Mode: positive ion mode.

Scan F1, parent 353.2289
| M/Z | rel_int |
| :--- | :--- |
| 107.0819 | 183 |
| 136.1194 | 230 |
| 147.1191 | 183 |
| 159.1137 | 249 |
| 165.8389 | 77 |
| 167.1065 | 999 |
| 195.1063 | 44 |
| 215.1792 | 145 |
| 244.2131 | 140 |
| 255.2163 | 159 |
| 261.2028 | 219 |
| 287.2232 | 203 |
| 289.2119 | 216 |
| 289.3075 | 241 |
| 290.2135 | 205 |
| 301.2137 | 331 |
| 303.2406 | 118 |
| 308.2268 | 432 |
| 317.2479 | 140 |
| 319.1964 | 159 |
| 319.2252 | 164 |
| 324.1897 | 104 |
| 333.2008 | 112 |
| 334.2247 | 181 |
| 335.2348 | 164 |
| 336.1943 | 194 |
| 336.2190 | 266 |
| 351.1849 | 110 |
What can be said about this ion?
The ion is C20H33O5+. A better scan would help confirm this. Much of the strong signal is not assigned to this ion. Elutes at 5.3 min.

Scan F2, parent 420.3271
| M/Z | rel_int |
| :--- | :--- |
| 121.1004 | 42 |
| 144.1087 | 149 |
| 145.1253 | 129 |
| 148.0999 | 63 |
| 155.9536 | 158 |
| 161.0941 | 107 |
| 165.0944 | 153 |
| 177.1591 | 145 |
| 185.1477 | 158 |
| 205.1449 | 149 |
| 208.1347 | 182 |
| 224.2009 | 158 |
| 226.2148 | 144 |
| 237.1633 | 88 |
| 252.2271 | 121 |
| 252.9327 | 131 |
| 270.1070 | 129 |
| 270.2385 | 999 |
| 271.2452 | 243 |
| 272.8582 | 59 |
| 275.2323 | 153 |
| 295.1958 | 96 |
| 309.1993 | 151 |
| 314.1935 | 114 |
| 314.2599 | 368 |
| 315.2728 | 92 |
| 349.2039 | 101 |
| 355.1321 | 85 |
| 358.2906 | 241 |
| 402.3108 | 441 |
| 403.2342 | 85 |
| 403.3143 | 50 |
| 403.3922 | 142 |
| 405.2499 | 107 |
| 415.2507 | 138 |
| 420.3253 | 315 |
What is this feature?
Tentative composition C22H46NO6+. A better scan would help confirm this. Elutes at 5.3 min.

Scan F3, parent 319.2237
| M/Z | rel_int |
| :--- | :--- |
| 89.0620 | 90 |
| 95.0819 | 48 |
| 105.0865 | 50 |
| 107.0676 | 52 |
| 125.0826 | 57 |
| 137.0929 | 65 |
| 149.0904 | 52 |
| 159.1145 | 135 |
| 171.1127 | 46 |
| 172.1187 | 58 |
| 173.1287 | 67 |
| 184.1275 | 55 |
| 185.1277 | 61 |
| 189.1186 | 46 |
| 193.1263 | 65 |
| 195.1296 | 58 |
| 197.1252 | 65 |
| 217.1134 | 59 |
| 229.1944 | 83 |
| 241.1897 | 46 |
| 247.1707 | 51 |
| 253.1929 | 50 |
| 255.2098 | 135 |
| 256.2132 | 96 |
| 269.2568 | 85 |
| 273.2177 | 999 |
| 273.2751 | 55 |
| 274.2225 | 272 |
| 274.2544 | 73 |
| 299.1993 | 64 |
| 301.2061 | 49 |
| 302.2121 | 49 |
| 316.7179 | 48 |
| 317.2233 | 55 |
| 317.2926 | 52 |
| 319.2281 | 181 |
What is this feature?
Ion C20H31O3+, likely [M+H]+ of C20H30O3; structure open. A better scan would help confirm this. Elutes at 5.4 min.
Peak assignments: m/z 229.1944 C17H25+ | m/z 247.1707 C16H23O2+ | m/z 253.1929 C19H25+ | m/z 255.2098 C19H27+ | m/z 273.2177 C19H29O+ | m/z 319.2281 precursor
Possible structures for C20H30O3 [M+H]+ (probability): Isosteviol, CC12CCC3C(CCC4C(C)(C(=O)O)CCCC34C)(CC1=O)C2, p=0.22 | Steviol, C=C1CC23CCC4C(C)(C(=O)O)CCCC4(C)C2CCC1(O)C3, p=0.03 | none of these, p=0.75

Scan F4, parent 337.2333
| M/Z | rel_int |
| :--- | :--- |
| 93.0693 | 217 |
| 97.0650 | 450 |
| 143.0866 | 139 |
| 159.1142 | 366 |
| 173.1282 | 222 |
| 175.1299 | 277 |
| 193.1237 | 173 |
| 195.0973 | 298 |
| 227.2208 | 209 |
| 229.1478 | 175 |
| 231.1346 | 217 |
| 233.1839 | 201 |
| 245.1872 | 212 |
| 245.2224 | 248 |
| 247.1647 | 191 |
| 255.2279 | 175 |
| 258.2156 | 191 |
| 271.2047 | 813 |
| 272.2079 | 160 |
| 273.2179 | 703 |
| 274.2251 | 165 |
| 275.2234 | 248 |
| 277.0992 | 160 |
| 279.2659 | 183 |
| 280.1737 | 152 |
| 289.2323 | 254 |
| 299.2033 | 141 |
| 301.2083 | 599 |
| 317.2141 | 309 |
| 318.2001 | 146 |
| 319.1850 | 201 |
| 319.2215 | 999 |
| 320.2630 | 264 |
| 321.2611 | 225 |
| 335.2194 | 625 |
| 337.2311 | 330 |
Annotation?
The ion is C20H33O4+. A better scan would help confirm this. Elutes at 5.4 min.

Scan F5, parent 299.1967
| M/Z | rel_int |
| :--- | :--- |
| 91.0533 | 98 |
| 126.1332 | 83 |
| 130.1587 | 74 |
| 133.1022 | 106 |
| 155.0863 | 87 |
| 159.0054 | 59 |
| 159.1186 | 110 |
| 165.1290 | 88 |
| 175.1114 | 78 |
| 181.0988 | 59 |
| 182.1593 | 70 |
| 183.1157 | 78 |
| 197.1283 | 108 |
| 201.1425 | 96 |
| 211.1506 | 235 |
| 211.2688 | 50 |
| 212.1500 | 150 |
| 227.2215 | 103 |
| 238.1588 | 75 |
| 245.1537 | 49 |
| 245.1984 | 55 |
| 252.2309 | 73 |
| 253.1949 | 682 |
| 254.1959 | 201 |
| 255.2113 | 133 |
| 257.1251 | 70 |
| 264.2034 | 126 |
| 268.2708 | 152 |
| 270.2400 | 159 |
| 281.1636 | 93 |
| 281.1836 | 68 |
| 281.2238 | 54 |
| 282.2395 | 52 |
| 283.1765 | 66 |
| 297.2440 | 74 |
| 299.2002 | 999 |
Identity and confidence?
The ion is C20H27O2+. A better scan would help confirm this. Elutes at 5.4 min.

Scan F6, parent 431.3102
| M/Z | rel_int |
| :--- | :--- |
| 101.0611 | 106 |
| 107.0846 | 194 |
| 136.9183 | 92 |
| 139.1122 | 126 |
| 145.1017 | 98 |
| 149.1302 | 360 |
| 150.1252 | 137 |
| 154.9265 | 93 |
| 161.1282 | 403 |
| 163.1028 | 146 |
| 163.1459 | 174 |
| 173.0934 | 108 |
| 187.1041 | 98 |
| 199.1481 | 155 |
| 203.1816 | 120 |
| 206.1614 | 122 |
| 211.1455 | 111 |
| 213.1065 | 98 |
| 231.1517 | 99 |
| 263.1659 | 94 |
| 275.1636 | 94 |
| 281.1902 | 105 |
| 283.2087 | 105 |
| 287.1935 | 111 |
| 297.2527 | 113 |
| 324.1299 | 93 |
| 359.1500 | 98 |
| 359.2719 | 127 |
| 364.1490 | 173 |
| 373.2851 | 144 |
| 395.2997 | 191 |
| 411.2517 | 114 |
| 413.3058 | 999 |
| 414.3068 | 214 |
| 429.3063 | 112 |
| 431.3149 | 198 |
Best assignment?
Tentative composition C27H43O4+. A better scan would help confirm this. Much of the strong signal is not assigned to this ion. Elutes at 5.4 min.

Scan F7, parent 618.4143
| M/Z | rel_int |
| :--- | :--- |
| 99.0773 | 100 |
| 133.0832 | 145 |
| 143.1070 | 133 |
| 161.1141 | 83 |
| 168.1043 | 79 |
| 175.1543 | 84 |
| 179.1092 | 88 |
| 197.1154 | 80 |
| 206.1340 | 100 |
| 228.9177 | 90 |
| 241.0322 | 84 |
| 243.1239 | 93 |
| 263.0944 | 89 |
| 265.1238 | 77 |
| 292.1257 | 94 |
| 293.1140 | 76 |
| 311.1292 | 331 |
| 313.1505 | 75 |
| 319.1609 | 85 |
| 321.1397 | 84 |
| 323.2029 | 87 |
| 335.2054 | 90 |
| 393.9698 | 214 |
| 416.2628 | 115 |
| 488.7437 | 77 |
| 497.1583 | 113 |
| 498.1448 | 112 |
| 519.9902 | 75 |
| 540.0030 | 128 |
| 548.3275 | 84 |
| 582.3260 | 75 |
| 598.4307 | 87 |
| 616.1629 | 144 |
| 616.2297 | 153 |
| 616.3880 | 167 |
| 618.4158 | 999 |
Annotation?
Tentative composition C30H61NNaO10+. This ion alone may not settle the call. Elutes at 5.4 min.

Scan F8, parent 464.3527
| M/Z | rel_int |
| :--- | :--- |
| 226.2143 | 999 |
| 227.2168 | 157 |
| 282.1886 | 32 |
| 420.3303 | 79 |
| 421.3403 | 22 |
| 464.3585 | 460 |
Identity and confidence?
[M+H]+ of C24H49NO7; probably CCCCCCCCCCCC(=O)NCCOCCOCCOCCOCCOCCO or a near isomer. Class: Carboxylic acids and derivatives. Elutes at 5.4 min.
Peak assignments: m/z 226.2143 C14H28NO+ | m/z 420.3303 C22H46NO6+ | m/z 464.3585 precursor
Possible structures for C24H49NO7 [M+H]+ (probability): CCCCCCCCCCCC(=O)NCCOCCOCCOCCOCCOCCO, p=0.79 | none of these, p=0.21

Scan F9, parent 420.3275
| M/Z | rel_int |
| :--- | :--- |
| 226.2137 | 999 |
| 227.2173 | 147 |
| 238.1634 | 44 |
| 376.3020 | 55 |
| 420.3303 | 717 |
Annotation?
[M+H]+ of C22H45NO6; a weak lead is CCCCCCCCCCCC(=O)NCCOCCOCCOCCOCCO or something close to it. A better scan would help confirm this. Elutes at 5.4 min.
Peak assignments: m/z 226.2137 C14H28NO+ | m/z 238.1634 C10H24NO5+ | m/z 376.3020 C20H42NO5+ | m/z 420.3303 precursor
Possible structures for C22H45NO6 [M+H]+ (probability): CCCCCCCCCCCC(=O)NCCOCCOCCOCCOCCO, p=0.57 | none of these, p=0.43

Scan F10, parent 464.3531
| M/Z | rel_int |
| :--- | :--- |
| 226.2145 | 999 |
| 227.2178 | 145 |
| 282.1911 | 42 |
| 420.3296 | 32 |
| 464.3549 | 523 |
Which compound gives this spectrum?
[M+H]+ of C24H49NO7; probably CCCCCCCCCCCC(=O)NCCOCCOCCOCCOCCOCCO or a near isomer. Class: Carboxylic acids and derivatives. Elutes at 5.4 min.
Peak assignments: m/z 226.2145 C14H28NO+ | m/z 282.1911 C12H28NO6+ | m/z 464.3549 precursor
Possible structures for C24H49NO7 [M+H]+ (probability): CCCCCCCCCCCC(=O)NCCOCCOCCOCCOCCOCCO, p=0.79 | none of these, p=0.21

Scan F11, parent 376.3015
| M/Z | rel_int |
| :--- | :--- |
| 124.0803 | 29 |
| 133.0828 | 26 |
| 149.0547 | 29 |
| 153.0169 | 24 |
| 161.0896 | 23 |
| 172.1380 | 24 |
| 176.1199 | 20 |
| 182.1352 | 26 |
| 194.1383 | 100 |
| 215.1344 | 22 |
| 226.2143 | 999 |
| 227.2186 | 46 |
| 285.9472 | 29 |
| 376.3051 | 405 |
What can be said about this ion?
Tentative composition C20H42NO5+. A better scan would help confirm this. Elutes at 5.4 min.
Peak assignments: m/z 194.1383 C8H20NO4+ | m/z 226.2143 C14H28NO+ | m/z 376.3051 precursor

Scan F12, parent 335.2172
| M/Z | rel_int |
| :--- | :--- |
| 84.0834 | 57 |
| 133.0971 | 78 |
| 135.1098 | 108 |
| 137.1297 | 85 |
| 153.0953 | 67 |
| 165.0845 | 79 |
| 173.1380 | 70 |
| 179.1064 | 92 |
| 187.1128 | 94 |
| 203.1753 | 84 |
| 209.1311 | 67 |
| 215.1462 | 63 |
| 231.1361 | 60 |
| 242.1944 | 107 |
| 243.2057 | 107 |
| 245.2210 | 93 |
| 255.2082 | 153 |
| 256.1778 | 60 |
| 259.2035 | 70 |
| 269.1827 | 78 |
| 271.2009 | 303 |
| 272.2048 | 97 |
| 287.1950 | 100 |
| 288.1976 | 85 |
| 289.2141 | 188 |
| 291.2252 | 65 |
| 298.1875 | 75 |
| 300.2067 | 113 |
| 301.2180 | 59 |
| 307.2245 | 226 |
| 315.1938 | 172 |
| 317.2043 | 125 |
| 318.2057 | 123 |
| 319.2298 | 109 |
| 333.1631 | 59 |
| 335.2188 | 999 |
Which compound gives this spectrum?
The ion is C20H31O4+. A better scan would help confirm this. Elutes at 5.4 min.

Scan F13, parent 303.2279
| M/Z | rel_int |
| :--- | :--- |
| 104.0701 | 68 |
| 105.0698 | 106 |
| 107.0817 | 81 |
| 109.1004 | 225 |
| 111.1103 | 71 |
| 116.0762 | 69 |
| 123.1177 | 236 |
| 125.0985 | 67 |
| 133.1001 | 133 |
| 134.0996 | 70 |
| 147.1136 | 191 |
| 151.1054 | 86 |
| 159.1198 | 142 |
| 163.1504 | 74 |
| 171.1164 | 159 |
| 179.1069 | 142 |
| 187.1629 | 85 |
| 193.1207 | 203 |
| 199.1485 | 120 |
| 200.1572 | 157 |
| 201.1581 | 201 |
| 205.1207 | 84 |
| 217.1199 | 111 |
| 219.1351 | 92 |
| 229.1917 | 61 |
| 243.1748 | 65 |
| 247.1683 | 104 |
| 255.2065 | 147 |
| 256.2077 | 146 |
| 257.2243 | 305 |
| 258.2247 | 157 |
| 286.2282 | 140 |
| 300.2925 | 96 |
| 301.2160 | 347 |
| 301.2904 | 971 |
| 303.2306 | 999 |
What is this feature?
Tentative composition C20H31O2+. A better scan would help confirm this. Elutes at 5.5 min.

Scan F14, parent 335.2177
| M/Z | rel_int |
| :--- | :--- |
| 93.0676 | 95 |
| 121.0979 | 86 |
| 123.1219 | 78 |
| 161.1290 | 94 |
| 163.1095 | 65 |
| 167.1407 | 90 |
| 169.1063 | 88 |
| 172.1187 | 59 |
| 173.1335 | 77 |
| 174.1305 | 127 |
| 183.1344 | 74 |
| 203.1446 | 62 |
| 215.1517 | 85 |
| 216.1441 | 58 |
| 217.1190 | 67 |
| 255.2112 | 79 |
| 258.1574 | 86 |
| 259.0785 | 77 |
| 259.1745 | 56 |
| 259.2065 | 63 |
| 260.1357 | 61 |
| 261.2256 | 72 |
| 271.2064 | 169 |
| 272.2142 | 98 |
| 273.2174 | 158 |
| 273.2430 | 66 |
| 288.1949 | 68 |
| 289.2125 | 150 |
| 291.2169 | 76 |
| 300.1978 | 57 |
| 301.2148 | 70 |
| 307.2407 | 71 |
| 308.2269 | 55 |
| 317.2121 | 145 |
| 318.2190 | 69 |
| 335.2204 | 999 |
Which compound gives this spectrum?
Tentative composition C20H31O4+. A better scan would help confirm this. Elutes at 5.5 min.

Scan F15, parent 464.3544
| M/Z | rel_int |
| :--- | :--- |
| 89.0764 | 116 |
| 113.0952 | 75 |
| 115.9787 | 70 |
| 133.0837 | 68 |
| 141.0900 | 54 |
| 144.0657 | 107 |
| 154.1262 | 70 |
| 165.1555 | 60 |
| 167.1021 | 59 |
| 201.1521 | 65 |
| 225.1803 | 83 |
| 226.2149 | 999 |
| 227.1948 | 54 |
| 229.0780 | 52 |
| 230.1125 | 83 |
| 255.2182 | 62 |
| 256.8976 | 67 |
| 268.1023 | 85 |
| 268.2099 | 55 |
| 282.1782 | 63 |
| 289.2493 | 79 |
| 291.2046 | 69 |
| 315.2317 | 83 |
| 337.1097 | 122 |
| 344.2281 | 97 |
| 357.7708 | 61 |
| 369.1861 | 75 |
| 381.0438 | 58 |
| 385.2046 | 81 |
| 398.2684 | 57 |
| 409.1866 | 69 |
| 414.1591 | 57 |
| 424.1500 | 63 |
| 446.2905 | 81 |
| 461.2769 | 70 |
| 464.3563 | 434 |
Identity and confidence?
[M+H]+ of C24H49NO7; probably CCCCCCCCCCCC(=O)NCCOCCOCCOCCOCCOCCO or a near isomer. A better scan would help confirm this. Elutes at 5.5 min.
Peak assignments: m/z 113.0952 C7H13O+ | m/z 141.0900 C8H13O2+ | m/z 144.0657 C6H10NO3+ | m/z 226.2149 C14H28NO+ | m/z 464.3563 precursor
Possible structures for C24H49NO7 [M+H]+ (probability): CCCCCCCCCCCC(=O)NCCOCCOCCOCCOCCOCCO, p=0.73 | none of these, p=0.27

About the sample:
Source: Homo sapiens
Instrument: maXis
Preparation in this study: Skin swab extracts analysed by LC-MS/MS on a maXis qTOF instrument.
Material: skin swab extract
Data set: skin swabs
MassIVE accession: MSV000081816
